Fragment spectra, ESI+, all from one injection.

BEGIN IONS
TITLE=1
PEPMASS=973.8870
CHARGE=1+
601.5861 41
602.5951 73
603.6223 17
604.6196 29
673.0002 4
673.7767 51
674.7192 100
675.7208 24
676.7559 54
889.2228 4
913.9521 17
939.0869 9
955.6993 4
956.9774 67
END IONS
Ion formula probably C61H117N2O6+. Another ion of the same compound would help confirm this. It comes off at 29.5 min.

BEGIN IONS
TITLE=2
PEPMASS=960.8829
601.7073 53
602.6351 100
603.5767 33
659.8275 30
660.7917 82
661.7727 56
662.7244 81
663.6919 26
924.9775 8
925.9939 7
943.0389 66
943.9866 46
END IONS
Ion formula probably C61H116NO6+. The selected precursor is its M+2 isotope peak. It comes off at 29.6 min.

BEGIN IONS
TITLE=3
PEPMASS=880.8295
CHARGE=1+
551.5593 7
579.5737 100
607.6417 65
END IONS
Ion formula probably C55H110NO6+. It comes off at 29.7 min.

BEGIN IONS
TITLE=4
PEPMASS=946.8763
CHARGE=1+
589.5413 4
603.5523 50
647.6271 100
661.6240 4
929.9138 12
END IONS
Ion formula probably C60H116NO6+. It comes off at 29.9 min.

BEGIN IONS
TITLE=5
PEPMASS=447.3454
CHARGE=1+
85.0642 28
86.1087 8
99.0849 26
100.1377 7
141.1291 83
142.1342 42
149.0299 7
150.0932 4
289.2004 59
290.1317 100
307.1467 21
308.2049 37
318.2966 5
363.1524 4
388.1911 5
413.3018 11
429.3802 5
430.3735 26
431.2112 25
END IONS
Ion formula probably C28H47O4+. Some main peaks are unassigned, so the spectrum may be mixed. It comes off at 29.9 min.

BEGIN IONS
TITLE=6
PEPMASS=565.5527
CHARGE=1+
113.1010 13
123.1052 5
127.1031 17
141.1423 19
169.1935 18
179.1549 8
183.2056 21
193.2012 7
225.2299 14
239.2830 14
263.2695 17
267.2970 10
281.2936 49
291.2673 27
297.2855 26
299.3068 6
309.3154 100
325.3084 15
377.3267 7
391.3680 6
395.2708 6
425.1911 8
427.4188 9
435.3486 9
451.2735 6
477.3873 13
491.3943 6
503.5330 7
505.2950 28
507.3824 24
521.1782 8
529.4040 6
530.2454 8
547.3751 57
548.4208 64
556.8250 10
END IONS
Ion formula probably C37H73O3+. It comes off at 30.1 min.

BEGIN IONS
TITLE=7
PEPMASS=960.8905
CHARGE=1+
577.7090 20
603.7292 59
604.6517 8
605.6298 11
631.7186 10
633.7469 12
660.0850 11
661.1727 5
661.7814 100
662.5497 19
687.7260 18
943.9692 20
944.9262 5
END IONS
Ion formula probably C61H118NO6+. It comes off at 30.2 min.

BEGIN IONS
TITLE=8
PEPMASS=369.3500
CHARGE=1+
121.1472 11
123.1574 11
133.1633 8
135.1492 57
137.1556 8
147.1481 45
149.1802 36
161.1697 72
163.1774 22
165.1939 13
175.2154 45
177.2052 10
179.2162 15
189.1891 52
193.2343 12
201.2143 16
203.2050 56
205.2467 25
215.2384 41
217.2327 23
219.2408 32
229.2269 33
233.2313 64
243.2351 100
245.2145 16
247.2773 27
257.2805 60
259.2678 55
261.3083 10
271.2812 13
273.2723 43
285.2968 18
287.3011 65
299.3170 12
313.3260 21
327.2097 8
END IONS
Composition C27H45+; not identified further. A better scan would help confirm this. Some main peaks are unassigned, so the spectrum may be mixed. It comes off at 30.3 min.

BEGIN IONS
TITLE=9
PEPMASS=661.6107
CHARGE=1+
93.0695 4 C7H9+
95.0851 32 C7H11+
96.0885 2
97.1008 17 C7H13+
107.0852 4 C8H11+
109.1009 24 C8H13+
110.1042 1
111.0804 1 C7H11O+
111.1165 11 C8H15+
121.1010 14 C9H13+
123.1166 13 C9H15+
125.1323 3 C9H17+
135.1166 16 C10H15+
137.1324 6 C10H17+
139.1117 2 C9H15O+
149.1324 8 C11H17+
151.1480 5 C11H19+
153.1272 2 C10H17O+
163.1481 3 C12H19+
165.1635 4 C12H21+
177.1636 1 C13H21+
247.2416 9 C18H31+
265.2521 18 C18H33O+
266.2559 2
305.3198 2 C22H41+
323.3304 4 C22H43O+
661.6124 100 precursor
END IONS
Ion formula probably C43H81O4+. It comes off at 30.3 min.

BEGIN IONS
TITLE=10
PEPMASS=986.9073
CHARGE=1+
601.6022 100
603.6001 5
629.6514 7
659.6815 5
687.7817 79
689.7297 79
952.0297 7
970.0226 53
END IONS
Ion formula probably C63H120NO6+. It comes off at 30.4 min.

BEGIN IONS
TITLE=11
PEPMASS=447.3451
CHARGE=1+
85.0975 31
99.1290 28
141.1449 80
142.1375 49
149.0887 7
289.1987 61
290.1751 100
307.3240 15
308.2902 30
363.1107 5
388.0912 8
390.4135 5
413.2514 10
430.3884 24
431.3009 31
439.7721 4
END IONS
Ion formula probably C28H47O4+. A better scan would help confirm this. Some main peaks are unassigned, so the spectrum may be mixed. It comes off at 30.6 min.

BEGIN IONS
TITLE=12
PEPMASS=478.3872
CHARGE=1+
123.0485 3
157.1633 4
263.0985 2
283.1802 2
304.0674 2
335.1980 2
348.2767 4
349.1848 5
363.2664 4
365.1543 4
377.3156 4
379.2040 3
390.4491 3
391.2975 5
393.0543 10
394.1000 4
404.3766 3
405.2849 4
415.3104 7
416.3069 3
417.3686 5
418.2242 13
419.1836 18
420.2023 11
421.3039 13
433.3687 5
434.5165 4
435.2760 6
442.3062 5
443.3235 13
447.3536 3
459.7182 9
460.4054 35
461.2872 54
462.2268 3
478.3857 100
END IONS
Ion formula probably C29H52NO4+. A better scan would help confirm this. It comes off at 30.6 min.

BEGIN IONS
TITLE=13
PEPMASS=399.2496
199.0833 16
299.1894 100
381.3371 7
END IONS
Composition C18H40O7P+; not identified further. A better scan would help confirm this. Some main peaks are unassigned, so the spectrum may be mixed. It comes off at 30.7 min.

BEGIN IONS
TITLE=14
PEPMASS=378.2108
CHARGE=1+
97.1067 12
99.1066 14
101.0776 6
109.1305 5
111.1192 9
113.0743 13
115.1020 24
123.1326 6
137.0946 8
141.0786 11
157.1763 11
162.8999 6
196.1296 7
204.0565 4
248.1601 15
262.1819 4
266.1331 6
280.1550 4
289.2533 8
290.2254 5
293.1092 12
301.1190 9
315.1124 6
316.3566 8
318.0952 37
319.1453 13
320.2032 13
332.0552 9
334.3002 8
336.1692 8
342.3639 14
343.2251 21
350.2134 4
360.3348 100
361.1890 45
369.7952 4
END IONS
Ion formula probably C17H32NO8+. A better scan would help confirm this. It comes off at 31.0 min.

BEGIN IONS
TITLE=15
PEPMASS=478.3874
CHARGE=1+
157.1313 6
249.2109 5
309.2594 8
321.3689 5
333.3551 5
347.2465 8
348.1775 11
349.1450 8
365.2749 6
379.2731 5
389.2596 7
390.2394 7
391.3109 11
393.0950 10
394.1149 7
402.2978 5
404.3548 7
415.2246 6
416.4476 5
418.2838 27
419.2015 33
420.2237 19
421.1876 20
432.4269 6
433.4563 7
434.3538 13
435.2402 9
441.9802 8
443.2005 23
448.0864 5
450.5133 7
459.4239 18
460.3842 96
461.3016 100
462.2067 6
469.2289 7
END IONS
Ion formula probably C29H52NO4+. It comes off at 31.1 min.

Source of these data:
Species: Homo sapiens
Instrument: LTQ Velos ETD
Material: blood plasma
Method: LC-MS/MS lipidomics positive mode
Clinical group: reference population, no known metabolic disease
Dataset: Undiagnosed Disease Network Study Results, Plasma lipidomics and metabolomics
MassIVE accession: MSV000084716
